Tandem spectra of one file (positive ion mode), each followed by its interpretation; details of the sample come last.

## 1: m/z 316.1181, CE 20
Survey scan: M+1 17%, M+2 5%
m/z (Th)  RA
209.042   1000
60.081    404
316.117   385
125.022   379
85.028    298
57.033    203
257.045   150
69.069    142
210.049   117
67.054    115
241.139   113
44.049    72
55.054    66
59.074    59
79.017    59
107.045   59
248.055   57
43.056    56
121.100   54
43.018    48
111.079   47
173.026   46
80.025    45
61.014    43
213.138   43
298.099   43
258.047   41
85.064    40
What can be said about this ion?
Ion formula probably C14H22NO5S+. Retention time: 399 s.
Peaks: 316.117 precursor; 257.045 C11H13O5S+ loss of C3H9N; 209.042 C10H9O5+; 173.026 C7H9O3S+; 125.022 C6H5O3+; 121.100 C9H13+; 111.079 C7H11O+; 85.064 C5H9O+; 85.028 C4H5O2+; 79.017 C5H3O+; 69.069 C5H9+; 67.054 C5H7+; 60.081 C3H10N+; 57.033 C3H5O+; 55.054 C4H7+; 44.049 C2H6N+; 43.018 C2H3O+
Structure candidates for C14H22NO5S [M]+, most likely first: CSCc1ccc(C(=O)OC(CC(=O)O)C[N+](C)(C)C)o1 (in silico) 0.19; something else 0.81

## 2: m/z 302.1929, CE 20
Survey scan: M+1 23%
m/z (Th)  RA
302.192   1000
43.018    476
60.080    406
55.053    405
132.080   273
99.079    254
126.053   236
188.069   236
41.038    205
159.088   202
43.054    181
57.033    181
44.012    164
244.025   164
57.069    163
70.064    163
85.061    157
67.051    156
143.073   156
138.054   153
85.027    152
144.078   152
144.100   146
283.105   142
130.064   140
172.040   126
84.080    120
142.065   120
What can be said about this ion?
Small ions: 132.080 C9H10N+, 130.064 C9H8N+, 85.027 C4H5O2+, 84.080 C5H10N+, 70.064 C4H8N+, 60.080 C3H10N+, 57.069 C4H9+, 57.033 C3H5O+, 55.053 C4H7+, 43.054 C3H7+, 43.018 C2H3O+. Possible markers: 130.064 (indole methylene), 85.027 (the acylcarnitine marker), 84.080 (lysine or pipecolate immonium). Formula candidates: C15H28NO5+ (58% of fragment height). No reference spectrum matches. Retention time: 399 s.

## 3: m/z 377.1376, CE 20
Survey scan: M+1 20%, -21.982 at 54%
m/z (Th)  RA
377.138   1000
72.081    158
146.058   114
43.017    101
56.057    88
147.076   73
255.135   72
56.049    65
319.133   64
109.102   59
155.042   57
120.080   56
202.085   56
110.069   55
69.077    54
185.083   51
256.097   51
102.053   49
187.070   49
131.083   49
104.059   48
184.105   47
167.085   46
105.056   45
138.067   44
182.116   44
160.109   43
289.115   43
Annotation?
Small ions: 120.080 C8H10N+, 72.081 C4H10N+, 56.049 C3H6N+, 43.017 C2H3O+. Possible markers: 120.080 (phenylalanine immonium). No formula scored well. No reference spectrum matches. Retention time: 399 s.

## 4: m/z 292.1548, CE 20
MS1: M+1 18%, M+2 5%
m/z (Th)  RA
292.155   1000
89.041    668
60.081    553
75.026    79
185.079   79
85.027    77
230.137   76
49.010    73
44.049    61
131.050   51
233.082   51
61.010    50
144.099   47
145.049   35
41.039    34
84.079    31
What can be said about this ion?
Ion formula probably C13H26NO4S+. Retention time: 399 s.
Peaks: 292.155 precursor; 233.082 C10H17O4S+ loss of C3H9N; 230.137 C11H20NO4+ loss of C2H6S; 185.079 C9H13O4+; 145.049 C6H9O4+; 89.041 C4H9S+; 85.027 C4H5O2+; 84.079 C5H10N+; 75.026 C3H7S+; 61.010 C2H5S+; 60.081 C3H10N+; 49.010 CH5S+; 44.049 C2H6N+; 41.039 C3H5+

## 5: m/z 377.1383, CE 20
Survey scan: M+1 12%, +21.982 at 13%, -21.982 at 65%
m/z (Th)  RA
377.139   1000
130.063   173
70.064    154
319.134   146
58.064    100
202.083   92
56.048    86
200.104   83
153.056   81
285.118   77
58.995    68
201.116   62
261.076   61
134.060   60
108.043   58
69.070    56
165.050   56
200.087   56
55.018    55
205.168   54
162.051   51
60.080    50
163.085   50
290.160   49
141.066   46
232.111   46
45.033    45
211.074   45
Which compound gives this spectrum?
Small ions: 70.064 C4H8N+, 55.018 C3H3O+, 45.033 C2H5O+. Possible markers: 70.064 (proline immonium). No formula scored well. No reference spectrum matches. Retention time: 400 s.

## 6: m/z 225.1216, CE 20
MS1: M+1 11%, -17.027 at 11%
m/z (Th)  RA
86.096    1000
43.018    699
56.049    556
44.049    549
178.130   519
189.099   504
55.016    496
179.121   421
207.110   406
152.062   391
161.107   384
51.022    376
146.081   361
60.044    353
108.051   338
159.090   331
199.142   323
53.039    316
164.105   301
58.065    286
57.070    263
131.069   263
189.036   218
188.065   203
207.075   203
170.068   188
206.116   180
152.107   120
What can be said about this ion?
Ion formula probably C11H17N2O3+. Retention time: 400 s.
Peaks: 170.068 C7H10N2O3+•; 161.107 C10H13N2+ loss of CH2O2 + H2O; 159.090 C10H11N2+ loss of CH6O3; 152.107 C9H14NO+ loss of C2H3NO2; 146.081 C6H12NO3+ loss of C5H5N; 131.069 C6H11O3+ loss of C5H6N2; 86.096 C5H12N+; 60.044 C2H6NO+; 58.065 C3H8N+; 57.070 C4H9+; 56.049 C3H6N+; 53.039 C4H5+; 51.022 C4H3+; 44.049 C2H6N+; 43.018 C2H3O+

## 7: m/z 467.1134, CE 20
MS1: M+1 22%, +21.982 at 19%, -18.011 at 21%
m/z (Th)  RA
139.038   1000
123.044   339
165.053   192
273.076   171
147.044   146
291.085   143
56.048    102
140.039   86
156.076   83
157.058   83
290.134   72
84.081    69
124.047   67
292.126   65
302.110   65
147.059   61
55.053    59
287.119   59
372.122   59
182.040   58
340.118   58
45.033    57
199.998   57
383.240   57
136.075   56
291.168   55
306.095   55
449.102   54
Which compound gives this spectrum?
Ion C21H23O12+, likely [M+H]+ of C21H22O12; structure open. Retention time: 400 s.
Peaks: 165.053 C9H9O3+; 147.044 C9H7O2+; 139.038 C7H7O3+; 123.044 C7H7O2+; 55.053 C4H7+; 45.033 C2H5O+

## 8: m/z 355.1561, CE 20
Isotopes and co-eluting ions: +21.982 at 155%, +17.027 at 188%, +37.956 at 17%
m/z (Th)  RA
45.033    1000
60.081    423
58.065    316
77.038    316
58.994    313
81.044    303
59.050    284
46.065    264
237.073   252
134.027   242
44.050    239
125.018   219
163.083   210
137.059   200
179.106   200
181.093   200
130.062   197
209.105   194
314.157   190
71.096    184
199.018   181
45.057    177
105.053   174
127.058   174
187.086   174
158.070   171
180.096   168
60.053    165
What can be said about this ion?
Small ions: 158.070 C9H8N3+, 137.059 C8H9O2+, 81.044 C4H5N2+, 77.038 C6H5+, 58.065 C3H8N+, 46.065 C2H8N+, 45.033 C2H5O+. No formula scored well. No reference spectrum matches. Retention time: 400 s.

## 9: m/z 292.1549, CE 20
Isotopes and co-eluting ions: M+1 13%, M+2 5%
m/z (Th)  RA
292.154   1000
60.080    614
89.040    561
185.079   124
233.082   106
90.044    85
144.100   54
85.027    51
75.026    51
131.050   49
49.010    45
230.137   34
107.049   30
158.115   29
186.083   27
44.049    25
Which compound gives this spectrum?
Ion formula probably C13H26NO4S+. Retention time: 400 s.
Peaks: 292.154 precursor; 233.082 C10H17O4S+ loss of C3H9N; 230.137 C11H20NO4+ loss of C2H6S; 185.079 C9H13O4+; 144.100 C7H14NO2+; 107.049 C7H7O+; 85.027 C4H5O2+; 75.026 C3H7S+; 60.080 C3H10N+; 49.010 CH5S+; 44.049 C2H6N+

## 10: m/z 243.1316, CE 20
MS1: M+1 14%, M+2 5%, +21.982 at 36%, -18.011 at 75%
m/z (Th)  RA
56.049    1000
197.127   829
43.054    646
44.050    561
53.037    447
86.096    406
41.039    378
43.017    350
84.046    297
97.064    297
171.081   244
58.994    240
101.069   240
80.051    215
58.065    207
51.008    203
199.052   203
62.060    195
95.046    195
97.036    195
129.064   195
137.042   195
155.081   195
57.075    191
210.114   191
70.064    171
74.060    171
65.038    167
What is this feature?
Ion formula probably C11H19N2O4+. Retention time: 400 s.
Peaks: 197.127 C10H17N2O2+ loss of CH2O2; 155.081 C7H11N2O2+ loss of C4H8O2; 97.064 C6H9O+; 86.096 C5H12N+; 74.060 C3H8NO+; 70.064 C4H8N+; 65.038 C5H5+; 62.060 C2H8NO+; 58.065 C3H8N+; 56.049 C3H6N+; 53.037 C4H5+; 51.008 H3O3+; 44.050 C2H6N+; 43.054 C3H7+; 43.017 C2H3O+; 41.039 C3H5+

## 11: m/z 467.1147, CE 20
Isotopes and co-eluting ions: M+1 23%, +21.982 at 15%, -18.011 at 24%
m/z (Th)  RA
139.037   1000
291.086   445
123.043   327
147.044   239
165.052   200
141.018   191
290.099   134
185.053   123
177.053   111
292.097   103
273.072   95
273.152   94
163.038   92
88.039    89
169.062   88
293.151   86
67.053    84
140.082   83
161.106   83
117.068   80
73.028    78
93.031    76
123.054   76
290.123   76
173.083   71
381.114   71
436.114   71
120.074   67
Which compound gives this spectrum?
Ion C21H23O12+, likely [M+H]+ of C21H22O12; structure open. Likely class: Flavonoids. Retention time: 400 s.
Peaks: 381.114 C18H21O9+ loss of C3H2O3; 177.053 C10H9O3+; 163.038 C9H7O3+; 141.018 C6H5O4+; 139.037 C7H7O3+; 123.043 C7H7O2+; 117.068 C9H9+; 73.028 C3H5O2+; 67.053 C5H7+

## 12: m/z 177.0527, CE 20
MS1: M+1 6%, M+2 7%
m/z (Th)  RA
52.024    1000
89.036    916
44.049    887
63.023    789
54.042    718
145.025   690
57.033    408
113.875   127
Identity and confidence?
Ion formula probably C10H9O3+. A better scan would help confirm this. Much of the strong signal is not assigned to this ion. Retention time: 400 s.

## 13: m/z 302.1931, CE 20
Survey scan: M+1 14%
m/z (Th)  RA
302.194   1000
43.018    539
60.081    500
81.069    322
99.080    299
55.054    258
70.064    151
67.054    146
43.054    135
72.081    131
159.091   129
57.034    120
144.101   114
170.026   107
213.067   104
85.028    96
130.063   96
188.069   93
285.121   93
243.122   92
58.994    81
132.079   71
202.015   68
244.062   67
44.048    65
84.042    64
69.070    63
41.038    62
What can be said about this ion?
Ion C15H28NO5+, likely [M+H]+ of C15H27NO5; structure open. Retention time: 401 s.
Peaks: 302.194 precursor; 144.101 C7H14NO2+; 132.079 C9H10N+; 130.063 C9H8N+; 99.080 C6H11O+; 85.028 C4H5O2+; 81.069 C6H9+; 72.081 C4H10N+; 70.064 C4H8N+; 69.070 C5H9+; 67.054 C5H7+; 60.081 C3H10N+; 57.034 C3H5O+; 55.054 C4H7+; 43.054 C3H7+; 43.018 C2H3O+; 41.038 C3H5+

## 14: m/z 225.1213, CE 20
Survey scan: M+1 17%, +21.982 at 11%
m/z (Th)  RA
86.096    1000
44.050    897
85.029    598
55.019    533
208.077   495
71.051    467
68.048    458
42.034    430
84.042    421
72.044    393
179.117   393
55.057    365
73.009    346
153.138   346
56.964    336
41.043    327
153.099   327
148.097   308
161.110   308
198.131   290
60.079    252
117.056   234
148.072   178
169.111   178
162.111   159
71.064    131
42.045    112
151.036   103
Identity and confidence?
Composition C11H17N2O3+; not identified further. Retention time: 401 s.

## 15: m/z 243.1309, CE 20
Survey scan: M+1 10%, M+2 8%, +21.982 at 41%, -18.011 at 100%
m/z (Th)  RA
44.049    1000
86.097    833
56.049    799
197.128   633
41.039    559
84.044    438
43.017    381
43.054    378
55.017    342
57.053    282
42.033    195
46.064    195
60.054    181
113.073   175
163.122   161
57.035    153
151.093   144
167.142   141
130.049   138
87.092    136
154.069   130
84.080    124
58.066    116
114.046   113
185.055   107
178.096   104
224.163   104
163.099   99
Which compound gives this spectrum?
Ion C11H19N2O4+, likely [M+H]+ of C11H18N2O4; structure open. Likely class: Carboxylic acids and derivatives. A better scan would help confirm this. Retention time: 401 s.
Peaks: 197.128 C10H17N2O2+ loss of CH2O2; 185.055 C7H9N2O4+ loss of C4H10; 163.122 C10H15N2+ loss of CH4O4; 130.049 C5H8NO3+; 114.046 C9H6+•; 86.097 C5H12N+; 84.080 C5H10N+; 84.044 C4H6NO+; 58.066 C3H8N+; 56.049 C3H6N+; 55.017 C3H3O+; 46.064 C2H8N+; 44.049 C2H6N+; 43.054 C3H7+; 43.017 C2H3O+; 42.033 C2H4N+; 41.039 C3H5+

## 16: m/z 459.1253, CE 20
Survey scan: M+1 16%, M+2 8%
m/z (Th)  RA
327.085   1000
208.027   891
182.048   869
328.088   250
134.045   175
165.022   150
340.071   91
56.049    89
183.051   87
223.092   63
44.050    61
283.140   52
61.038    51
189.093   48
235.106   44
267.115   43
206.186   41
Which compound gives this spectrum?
Likely CSc1nc(NC(=O)NC(C(=O)O)C(C)O)c2ncn(C3OC(CO)C(O)C3O)c2n1 (C16H22N6O8S, [M+H]+). Retention time: 401 s.
Peaks: 327.085 C11H15N6O4S+; 267.115 C13H19N2O2S+; 235.106 C12H15N2O3+; 223.092 C8H11N6O2+; 208.027 C7H6N5OS+; 189.093 C9H17O2S+; 165.022 C6H5N4S+; 134.045 C5H4N5+; 56.049 C3H6N+; 44.050 C2H6N+
Structure candidates for C16H22N6O8S [M+H]+, most likely first: CSc1nc(NC(=O)NC(C(=O)O)C(C)O)c2ncn(C3OC(CO)C(O)C3O)c2n1 0.70; something else 0.30

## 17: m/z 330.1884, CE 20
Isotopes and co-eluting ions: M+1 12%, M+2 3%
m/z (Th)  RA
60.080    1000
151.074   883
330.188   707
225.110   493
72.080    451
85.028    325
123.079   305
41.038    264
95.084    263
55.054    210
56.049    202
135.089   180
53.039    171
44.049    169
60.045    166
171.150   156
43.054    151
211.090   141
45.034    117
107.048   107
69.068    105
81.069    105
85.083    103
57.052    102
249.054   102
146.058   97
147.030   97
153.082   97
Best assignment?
A weak lead: CAR 9:2;O2, C16H27NO6, [M+H]+. Retention time: 401 s.
Peaks: 330.188 precursor; 225.110 C12H17O4+; 151.074 C9H11O2+; 146.058 C9H8NO+; 123.079 C8H11O+; 107.048 C7H7O+; 95.084 C7H11+; 85.028 C4H5O2+; 81.069 C6H9+; 72.080 C4H10N+; 60.080 C3H10N+; 60.045 C2H6NO+; 56.049 C3H6N+; 55.054 C4H7+; 53.039 C4H5+; 45.034 C2H5O+; 44.049 C2H6N+; 43.054 C3H7+; 41.038 C3H5+

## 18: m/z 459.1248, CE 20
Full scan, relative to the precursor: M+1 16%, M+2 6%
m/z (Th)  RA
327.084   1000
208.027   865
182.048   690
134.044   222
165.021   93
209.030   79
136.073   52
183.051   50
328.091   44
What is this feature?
Likely CSc1nc(NC(=O)NC(C(=O)O)C(C)O)c2ncn(C3OC(CO)C(O)C3O)c2n1 (C16H22N6O8S, [M+H]+). Retention time: 401 s.
Peaks: 327.084 C11H15N6O4S+; 165.021 C5H9O4S+
Structure candidates for C16H22N6O8S [M+H]+, most likely first: CSc1nc(NC(=O)NC(C(=O)O)C(C)O)c2ncn(C3OC(CO)C(O)C3O)c2n1 0.71; something else 0.29

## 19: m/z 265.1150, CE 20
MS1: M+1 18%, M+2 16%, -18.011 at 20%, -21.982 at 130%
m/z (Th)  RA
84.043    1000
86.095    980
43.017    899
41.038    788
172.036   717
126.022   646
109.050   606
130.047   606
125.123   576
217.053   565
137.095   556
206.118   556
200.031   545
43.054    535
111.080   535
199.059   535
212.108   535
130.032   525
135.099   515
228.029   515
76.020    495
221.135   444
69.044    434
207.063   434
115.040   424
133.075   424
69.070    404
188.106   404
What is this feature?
Ion formula probably C13H17N2O4+. A better scan would help confirm this. Retention time: 401 s.

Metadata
Source: Homo sapiens
Mass spectrometer: Bruker TIMS tof MS
Preparation in this study: Urine centrifuged, passed through 10 kDa FASP membrane (filtrate and residue collected) or left untreated, water-diluted; reversed-phase C18 LC, Bruker timsTOF/QTOF, positive mode, auto-MS/MS.
Study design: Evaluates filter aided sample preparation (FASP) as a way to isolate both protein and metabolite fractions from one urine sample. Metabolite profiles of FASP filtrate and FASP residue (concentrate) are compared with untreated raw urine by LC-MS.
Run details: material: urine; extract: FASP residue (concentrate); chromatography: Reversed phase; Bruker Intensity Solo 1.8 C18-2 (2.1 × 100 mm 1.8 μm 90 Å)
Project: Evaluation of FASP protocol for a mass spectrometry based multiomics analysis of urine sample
